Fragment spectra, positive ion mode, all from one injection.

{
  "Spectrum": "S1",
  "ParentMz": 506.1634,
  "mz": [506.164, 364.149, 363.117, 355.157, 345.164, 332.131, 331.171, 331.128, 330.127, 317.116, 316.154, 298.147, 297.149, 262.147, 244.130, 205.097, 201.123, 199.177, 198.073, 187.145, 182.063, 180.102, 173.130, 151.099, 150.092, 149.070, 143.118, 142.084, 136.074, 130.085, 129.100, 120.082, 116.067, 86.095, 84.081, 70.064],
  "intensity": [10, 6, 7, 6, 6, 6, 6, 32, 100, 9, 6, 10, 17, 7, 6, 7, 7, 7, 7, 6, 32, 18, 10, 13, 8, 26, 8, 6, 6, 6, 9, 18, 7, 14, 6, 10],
  "label": ["", "C17H22N3O6+", "C17H19N2O7+", "", "", "", "C20H27O2S+", "", "", "", "", "", "", "", "", "C11H13N2O2+", "", "", "", "", "C9H12NOS+", "", "", "C9H13NO+•", "", "C8H9N2O+", "C7H15N2O+", "", "C8H10NO+", "C6H12NO2+", "", "", "", "C5H12N+", "C5H10N+", ""]
}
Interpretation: Ion C23H28N3O8S+, likely [M+H]+ of C23H27N3O8S; structure open. Estimated probability 0.72. tR 189 s.

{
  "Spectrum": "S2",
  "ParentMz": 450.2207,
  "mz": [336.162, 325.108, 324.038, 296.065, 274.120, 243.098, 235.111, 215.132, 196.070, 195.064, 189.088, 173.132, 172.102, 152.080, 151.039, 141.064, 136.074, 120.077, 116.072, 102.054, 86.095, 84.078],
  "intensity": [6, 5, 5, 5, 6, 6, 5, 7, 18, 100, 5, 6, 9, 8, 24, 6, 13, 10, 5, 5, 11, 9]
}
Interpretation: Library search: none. Formula candidates: C21H32N5O4S+ (82% of fragment height). Low-mass fragments fit 173.132 C13H17+, 141.064 C6H9N2O2+, 102.054 C4H8NO2+. tR 160 s.

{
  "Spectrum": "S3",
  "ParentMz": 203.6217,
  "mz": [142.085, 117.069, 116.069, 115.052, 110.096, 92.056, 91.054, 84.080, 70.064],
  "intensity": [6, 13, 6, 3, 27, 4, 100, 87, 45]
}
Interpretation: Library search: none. No formula scored well. tR 136 s.

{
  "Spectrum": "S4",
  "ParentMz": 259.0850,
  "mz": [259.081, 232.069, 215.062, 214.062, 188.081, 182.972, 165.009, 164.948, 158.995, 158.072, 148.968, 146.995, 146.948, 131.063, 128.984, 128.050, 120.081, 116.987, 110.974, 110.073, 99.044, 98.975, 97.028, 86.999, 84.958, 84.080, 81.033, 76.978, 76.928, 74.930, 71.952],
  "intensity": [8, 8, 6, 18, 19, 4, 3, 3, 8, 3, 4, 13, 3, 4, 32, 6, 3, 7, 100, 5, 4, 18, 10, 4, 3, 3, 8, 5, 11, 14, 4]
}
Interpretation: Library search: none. Formula candidates: C11H16ClN2O3+ (57% of fragment height). Low-mass fragments fit 97.028 C5H5O2+. tR 162 s.

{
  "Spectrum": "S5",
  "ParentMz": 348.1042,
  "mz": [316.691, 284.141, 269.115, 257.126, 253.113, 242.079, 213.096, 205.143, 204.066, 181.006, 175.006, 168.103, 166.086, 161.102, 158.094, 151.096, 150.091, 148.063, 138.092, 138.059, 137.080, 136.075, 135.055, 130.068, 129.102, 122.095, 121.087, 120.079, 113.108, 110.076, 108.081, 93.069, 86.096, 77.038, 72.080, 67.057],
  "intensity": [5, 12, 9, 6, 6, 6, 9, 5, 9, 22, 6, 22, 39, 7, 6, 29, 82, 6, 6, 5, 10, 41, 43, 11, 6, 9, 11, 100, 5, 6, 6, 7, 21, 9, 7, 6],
  "label": ["", "", "", "C15H17N2O2+", "", "C14H12NO3+", "", "", "", "C7H5N2O2S+", "", "", "C9H12NO2+", "", "", "", "C9H12NO+", "", "", "", "", "C8H10NO+", "C7H7N2O+", "C6H12NS+", "C6H13N2O+", "C8H12N+", "C8H11N+•", "C8H10N+", "C6H13N2+", "", "", "C7H9+", "C5H12N+", "C6H5+ phenyl", "C4H10N+", ""]
}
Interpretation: Likely COc1c(C)cnc(CS(=O)(=O)c2nc3ccc(O)cc3[nH]2)c1C (C16H17N3O4S, [M+H]+). Estimated probability 0.75. tR 193 s.
Ranked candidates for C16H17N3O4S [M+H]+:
- COc1c(C)cnc(CS(=O)(=O)c2nc3ccc(O)cc3[nH]2)c1C, p=75%
- none of these, p=25%

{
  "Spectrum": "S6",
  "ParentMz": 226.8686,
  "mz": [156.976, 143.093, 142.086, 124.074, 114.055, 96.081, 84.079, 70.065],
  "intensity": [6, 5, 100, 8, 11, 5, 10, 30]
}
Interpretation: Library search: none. No formula scored well. tR 14 s.

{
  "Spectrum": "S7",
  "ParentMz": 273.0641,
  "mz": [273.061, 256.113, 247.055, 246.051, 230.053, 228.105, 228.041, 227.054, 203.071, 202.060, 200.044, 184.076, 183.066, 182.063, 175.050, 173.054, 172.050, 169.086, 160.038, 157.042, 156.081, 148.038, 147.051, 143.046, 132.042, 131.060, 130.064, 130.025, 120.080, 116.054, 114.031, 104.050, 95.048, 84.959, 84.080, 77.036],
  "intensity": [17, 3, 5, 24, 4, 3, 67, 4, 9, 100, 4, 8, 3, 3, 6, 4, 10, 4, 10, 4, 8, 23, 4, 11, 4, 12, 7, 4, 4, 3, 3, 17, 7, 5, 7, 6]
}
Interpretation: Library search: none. No formula scored well. Low-mass fragments fit 131.060 C8H7N2+, 130.064 C9H8N+, 84.080 C5H10N+. tR 164 s.

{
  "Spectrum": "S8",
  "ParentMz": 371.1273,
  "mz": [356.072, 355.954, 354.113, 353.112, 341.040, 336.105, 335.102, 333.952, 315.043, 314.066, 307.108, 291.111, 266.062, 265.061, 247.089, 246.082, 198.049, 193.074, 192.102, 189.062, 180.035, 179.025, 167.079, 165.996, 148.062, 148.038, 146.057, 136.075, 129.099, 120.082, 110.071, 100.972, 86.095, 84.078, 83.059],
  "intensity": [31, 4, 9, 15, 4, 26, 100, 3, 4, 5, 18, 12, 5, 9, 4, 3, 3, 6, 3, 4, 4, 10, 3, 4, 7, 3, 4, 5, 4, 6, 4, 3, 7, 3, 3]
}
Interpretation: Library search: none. No formula scored well. Precursor loses H2O to 353.112, 2 H2O to 335.102, CH2O2 + H2O to 307.108. Low-mass fragments fit 136.075 C8H10NO+. tR 192 s.

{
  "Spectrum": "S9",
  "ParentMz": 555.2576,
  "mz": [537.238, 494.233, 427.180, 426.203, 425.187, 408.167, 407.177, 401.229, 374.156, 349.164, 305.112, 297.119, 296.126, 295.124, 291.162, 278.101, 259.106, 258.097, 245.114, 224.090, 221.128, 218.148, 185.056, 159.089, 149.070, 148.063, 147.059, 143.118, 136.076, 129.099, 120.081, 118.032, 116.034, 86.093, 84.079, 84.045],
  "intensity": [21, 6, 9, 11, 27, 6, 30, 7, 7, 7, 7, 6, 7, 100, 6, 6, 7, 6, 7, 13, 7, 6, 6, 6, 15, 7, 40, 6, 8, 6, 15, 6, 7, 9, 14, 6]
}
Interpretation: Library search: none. No formula scored well. Precursor loses H2O to 537.238. Low-mass fragments fit 120.081 C8H10N+, 84.045 C4H6NO+. tR 190 s.

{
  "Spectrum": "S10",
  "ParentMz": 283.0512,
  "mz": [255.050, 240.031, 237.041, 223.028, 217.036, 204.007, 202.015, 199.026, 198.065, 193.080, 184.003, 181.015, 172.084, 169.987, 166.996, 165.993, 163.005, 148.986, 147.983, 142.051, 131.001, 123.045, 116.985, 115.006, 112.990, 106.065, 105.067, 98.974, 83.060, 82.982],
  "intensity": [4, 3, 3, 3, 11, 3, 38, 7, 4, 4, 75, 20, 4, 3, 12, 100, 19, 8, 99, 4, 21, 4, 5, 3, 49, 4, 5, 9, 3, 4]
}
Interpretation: Reads as calcium adduct ion (CaC12H11N4O2+). Estimated probability 0.60. tR 180 s.

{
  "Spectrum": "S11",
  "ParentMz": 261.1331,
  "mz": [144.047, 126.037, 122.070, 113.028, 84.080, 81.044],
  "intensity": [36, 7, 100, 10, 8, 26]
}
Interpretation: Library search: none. No formula scored well. Low-mass fragments fit 122.070 C6H8N3+, 84.080 C5H10N+, 81.044 C4H5N2+. tR 12 s.

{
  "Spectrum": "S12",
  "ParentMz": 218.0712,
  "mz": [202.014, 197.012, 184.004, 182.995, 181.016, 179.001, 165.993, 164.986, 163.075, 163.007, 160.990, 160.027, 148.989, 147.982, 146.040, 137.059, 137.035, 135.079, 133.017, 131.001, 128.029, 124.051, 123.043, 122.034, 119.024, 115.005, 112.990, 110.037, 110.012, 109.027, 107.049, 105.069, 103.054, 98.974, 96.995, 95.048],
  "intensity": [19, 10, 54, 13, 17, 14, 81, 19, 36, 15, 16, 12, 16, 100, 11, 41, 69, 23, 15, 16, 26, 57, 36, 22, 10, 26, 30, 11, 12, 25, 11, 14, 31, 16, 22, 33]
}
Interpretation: Reads as calcium adduct ion (CaC7H16NO4+). Estimated probability 0.51. tR 181 s.

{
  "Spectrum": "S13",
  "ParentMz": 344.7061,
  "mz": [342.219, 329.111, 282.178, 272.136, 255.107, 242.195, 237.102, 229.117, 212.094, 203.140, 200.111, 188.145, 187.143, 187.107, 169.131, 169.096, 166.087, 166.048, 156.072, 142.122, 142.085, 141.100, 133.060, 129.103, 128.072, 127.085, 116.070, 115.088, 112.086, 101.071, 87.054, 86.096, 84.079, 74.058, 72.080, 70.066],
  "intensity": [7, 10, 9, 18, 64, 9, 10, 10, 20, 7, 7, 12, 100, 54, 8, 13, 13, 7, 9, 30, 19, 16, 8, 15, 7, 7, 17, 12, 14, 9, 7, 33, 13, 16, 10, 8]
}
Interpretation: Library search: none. No formula scored well. Low-mass fragments fit 142.122 C8H16NO+, 142.085 C7H12NO2+, 116.070 C5H10NO2+, 112.086 C5H10N3+, 101.071 C4H9N2O+, 87.054 C3H7N2O+, 86.096 C5H12N+, 72.080 C4H10N+. tR 154 s.

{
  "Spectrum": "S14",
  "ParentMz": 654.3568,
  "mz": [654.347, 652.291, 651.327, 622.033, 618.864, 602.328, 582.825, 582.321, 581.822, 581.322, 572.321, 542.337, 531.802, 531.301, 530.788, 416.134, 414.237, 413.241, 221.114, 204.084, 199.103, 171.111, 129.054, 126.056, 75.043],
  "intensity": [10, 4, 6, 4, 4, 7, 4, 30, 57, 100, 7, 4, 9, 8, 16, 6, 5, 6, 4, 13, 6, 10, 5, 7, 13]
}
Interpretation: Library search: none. No formula scored well. Low-mass fragments fit 129.054 C6H9O3+, 75.043 C3H7O2+. tR 169 s.

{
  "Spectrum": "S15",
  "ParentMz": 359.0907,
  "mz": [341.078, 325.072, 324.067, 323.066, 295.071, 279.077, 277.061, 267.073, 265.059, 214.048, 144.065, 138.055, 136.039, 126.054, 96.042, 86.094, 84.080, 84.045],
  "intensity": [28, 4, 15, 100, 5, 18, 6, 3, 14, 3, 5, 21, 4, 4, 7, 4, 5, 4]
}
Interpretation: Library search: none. No formula scored well. Precursor loses 2 H2O to 323.066. Low-mass fragments fit 144.065 C6H10NO3+, 138.055 C7H8NO2+, 84.080 C5H10N+. tR 43 s.

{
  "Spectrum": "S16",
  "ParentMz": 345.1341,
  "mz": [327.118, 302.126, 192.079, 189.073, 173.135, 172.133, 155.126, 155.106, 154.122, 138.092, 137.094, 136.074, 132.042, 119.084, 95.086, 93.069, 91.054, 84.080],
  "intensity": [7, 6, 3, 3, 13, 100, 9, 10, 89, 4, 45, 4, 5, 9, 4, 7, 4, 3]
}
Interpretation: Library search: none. No formula scored well. Low-mass fragments fit 172.133 C9H18NO2+, 155.106 C9H15O2+, 154.122 C9H16NO+, 119.084 C9H11+, 93.069 C7H9+. tR 69 s.

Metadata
Organism or sample type: Homo sapiens
Acquired on: maXis
Preparation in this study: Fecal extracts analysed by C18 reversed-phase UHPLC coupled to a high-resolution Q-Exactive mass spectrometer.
Clinical group: Crohn's disease
Material: feces
Dataset: IBD Severity Part 2 Human Samples
